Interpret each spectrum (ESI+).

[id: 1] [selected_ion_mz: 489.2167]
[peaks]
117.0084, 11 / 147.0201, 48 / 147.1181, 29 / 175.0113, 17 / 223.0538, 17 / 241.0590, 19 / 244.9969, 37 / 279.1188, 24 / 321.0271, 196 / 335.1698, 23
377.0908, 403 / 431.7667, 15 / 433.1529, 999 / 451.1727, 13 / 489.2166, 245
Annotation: Ion formula probably C23H39O7P2+. Another ion of the same compound would help confirm this. tR 130 s.

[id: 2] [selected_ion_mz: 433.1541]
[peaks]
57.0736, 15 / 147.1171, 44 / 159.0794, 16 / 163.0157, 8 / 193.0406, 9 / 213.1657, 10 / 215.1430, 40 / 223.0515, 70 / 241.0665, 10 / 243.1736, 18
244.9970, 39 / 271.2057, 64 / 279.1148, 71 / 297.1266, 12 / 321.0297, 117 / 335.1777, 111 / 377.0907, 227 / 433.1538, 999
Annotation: Candidate ion formulas, none certain: C24H27NaO4P+ (score 0.10, explains 88%). Neutral losses: C4H8 to 377.0907, H3PO4 to 335.1777. Low-mass fragments fit 147.1171 C11H15+. tR 130 s.

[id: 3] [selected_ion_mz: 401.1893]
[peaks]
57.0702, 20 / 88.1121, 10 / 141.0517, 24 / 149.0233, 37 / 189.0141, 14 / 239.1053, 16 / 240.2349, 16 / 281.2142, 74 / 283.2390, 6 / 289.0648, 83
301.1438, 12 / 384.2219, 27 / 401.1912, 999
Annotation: Low-mass fragments fit 88.1121 C5H14N+, 57.0702 C4H9+. tR 135 s.

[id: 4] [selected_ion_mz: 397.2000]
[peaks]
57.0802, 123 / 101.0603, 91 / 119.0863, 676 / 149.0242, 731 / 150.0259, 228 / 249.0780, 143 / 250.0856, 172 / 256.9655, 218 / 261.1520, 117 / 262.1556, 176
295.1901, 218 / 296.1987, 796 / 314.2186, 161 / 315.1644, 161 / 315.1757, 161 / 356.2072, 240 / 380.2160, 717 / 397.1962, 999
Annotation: Low-mass fragments fit 119.0863 C9H11+, 101.0603 C5H9O2+. tR 135 s.

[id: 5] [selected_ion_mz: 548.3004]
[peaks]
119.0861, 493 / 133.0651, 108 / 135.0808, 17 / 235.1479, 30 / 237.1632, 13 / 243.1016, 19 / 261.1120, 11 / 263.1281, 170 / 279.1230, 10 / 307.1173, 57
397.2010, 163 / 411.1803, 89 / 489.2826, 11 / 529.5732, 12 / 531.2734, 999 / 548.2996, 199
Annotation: C33H42NO6+; most likely C33H38O6 as [M+NH4]+. No structure assigned. tR 134 s.

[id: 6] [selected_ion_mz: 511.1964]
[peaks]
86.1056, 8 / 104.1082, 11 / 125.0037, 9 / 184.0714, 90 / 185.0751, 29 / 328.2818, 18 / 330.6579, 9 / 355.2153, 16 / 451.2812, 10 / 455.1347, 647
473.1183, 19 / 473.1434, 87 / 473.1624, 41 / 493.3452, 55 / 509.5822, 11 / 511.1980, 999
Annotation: Ion formula probably C23H38NaO7P2+. Another ion of the same compound would help confirm this. tR 133 s.

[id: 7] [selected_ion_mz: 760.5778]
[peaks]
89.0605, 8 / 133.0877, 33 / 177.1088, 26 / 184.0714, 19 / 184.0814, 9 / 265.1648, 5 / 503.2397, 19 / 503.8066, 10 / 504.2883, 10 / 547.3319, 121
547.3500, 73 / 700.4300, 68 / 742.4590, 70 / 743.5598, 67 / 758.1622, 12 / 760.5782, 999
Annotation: Ion formula probably C38H82NO13+. tR 136 s.

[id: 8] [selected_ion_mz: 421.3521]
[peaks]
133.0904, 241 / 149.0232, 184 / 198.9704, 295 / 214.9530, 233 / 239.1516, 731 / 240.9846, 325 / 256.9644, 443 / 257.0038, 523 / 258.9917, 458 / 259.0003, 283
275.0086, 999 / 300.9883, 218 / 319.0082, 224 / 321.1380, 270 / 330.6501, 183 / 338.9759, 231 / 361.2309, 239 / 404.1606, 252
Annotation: Ion formula probably C23H49O6+. A better scan would help confirm this. Much of the strong signal is not assigned to this ion. tR 132 s.

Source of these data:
Organism: Rattus norvegicus
Study design: Plasma metabolomics of high and low capacity running rats fed ad libitum or calorie restricted (40%) for one year. Animals were sampled fed or fasted. The aim is to link caloric restriction effects to intrinsic oxidative capacity.
Sample metadata: treatment: ad libitum feeding; method: reversed phase LC-QTOF; feeding state: Fed; time: 52 weeks of diet; genotype: low capacity runner; material: plasma
Study: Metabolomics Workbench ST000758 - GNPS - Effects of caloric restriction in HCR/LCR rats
